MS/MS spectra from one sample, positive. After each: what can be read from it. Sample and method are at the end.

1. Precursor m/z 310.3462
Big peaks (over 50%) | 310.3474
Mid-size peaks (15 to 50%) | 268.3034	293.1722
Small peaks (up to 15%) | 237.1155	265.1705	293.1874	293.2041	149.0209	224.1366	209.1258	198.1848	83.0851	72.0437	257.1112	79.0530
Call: Low-mass fragments fit 83.0851 C6H11+, 72.0437 C3H6NO+. RT 3.4 min.

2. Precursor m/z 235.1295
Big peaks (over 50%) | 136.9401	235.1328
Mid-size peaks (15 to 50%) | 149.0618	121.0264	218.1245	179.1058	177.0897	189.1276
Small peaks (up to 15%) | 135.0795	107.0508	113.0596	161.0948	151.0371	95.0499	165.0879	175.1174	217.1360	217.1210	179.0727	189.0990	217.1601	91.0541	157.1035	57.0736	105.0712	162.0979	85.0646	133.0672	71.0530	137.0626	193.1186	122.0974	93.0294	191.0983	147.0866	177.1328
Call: Low-mass fragments fit 113.0596 C6H9O2+, 95.0499 C6H7O+. RT 0.6 min.

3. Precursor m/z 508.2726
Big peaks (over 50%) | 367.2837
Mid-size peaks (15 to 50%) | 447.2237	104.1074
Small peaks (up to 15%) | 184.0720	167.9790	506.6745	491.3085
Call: Formula candidates: C23H42NO11+ (score 0.23, explains 78%). Low-mass fragments fit 104.1074 C5H14NO+. RT 2.2 min.

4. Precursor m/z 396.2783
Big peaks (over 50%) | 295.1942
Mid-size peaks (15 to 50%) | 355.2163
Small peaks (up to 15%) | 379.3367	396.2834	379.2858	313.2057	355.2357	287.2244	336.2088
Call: No annotation. RT 2.3 min.

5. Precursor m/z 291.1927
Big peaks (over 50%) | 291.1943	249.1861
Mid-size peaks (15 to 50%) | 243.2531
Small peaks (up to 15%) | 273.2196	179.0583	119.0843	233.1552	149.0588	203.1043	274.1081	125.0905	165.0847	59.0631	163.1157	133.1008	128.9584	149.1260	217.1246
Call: Tentative composition C16H28NaO3+. This ion alone may not settle the call. RT 1.0 min.

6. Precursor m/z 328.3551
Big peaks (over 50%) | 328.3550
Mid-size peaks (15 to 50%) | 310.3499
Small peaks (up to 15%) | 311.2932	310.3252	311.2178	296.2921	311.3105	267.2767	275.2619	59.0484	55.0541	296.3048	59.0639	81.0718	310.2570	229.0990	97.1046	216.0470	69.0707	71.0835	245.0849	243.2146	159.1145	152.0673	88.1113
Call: Low-mass fragments fit 69.0707 C5H9+, 59.0484 C3H7O+, 55.0541 C4H7+. RT 3.7 min.

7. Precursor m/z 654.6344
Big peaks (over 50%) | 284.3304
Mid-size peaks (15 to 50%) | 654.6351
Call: Formula candidates: C41H84NO4+ (score 0.30, explains 67%). RT 4.3 min.

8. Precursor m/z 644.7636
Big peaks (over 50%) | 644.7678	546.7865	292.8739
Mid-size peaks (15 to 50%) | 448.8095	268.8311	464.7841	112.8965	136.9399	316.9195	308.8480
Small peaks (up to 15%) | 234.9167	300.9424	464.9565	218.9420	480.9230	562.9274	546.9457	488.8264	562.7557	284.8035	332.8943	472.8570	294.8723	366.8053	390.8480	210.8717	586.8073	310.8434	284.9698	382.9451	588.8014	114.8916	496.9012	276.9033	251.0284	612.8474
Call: Likely inorganic or metal-containing ion. RT 0.4 min.

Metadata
Sample origin: Mus musculus
Sample metadata: material: dorsal root ganglia; strain: C57BL/6; treatment: control diet; time: 16 weeks of age
Title: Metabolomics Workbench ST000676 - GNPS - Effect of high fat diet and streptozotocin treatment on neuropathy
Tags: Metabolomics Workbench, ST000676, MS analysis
